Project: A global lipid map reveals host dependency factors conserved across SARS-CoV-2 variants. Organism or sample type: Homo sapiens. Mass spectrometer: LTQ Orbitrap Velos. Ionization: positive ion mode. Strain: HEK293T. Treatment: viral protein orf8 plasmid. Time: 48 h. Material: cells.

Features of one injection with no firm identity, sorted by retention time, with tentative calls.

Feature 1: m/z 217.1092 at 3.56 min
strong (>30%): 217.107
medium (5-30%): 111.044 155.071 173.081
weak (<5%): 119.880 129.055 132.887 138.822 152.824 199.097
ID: By mass alone: 155.071 C8H11O3+, 129.055 C6H9O3+.

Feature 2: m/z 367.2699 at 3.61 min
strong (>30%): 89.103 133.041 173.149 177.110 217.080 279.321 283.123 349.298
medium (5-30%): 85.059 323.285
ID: Ion formula C18H39O7+; adduct and structure open. A better scan would help confirm this. Much of the strong signal is not assigned to this ion.

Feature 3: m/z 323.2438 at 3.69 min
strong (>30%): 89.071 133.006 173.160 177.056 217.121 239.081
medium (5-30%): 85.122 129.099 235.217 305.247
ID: Ion formula C16H35O6+; adduct and structure open. A better scan would help confirm this. Much of the strong signal is not assigned to this ion.

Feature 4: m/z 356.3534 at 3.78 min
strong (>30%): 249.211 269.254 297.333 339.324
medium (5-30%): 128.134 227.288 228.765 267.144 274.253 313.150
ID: Best ion formula, uncertain: C22H46NO2+. Much of the strong signal is not assigned to this ion.

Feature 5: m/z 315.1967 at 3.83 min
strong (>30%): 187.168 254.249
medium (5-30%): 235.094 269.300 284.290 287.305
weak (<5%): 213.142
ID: Best ion formula, uncertain: C20H27O3+. A better scan would help confirm this.

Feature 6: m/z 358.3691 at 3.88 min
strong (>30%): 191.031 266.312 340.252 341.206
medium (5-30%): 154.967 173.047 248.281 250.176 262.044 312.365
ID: Best ion formula, uncertain: C22H48NO2+. Much of the strong signal is not assigned to this ion.

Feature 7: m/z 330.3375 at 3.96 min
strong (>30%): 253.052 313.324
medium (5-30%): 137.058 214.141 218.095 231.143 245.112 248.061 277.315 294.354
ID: Best ion formula, uncertain: C20H44NO2+. Much of the strong signal is not assigned to this ion.

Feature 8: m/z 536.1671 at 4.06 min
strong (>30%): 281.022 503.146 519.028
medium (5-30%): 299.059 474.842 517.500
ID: Reads as siloxane background ion. A better scan would help confirm this.

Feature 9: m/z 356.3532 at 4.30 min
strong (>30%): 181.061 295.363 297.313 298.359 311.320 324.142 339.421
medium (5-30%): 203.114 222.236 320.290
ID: Best ion formula, uncertain: C22H46NO2+. Much of the strong signal is not assigned to this ion.

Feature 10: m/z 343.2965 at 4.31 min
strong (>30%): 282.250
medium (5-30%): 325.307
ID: Best ion formula, uncertain: C19H39N2O3+. Much of the strong signal is not assigned to this ion.

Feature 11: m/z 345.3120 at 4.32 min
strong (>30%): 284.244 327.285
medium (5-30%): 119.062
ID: Best ion formula, uncertain: C19H41N2O3+. A better scan would help confirm this.

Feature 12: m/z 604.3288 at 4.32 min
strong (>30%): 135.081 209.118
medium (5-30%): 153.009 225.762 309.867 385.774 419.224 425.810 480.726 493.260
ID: Likely CC(C)(c1ccc(O)cc1)c1ccc(OCC(O)COc2ccc(C(C)(C)c3ccc(OCC(O)CO)cc3)cc2)cc1 (C36H42O7, [M+NH4]+). Class: Benzene and substituted derivatives.
Annotated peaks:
  135.081 C9H11O+ (piece *C(C)(C)c1ccc(O)cc1)
  209.118 C12H17O3+ (piece *C(C)(C)c1ccc(OCC(O)CO)cc1)
  419.224 C27H31O4+
  493.260 C30H37O6+
Chance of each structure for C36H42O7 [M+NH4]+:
  CC(C)(c1ccc(O)cc1)c1ccc(OCC(O)COc2ccc(C(C)(C)c3ccc(OCC(O)CO)cc3)cc2)cc1: 73%
  CC(C)(c1ccc(OCC(O)CO)cc1)c1ccc(Oc2ccc(C(C)(C)c3ccc(OCC(O)CO)cc3)cc2)cc1: 4%
  none of these: 23%

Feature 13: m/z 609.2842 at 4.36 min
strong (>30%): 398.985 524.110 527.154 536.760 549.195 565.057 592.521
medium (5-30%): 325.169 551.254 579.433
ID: Ion formula C36H42NaO7+; adduct and structure open. This ion alone may not settle the call. Much of the strong signal is not assigned to this ion.

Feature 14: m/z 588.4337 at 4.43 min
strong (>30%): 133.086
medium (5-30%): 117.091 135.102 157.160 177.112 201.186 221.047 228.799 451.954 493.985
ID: By mass alone: 135.102 C6H15O3+, 133.086 C6H13O3+, 117.091 C6H13O2+.

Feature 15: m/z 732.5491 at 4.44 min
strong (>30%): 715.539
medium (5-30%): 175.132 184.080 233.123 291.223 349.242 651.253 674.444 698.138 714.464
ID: Best ion formula, uncertain: C36H78NO13+. A better scan would help confirm this.
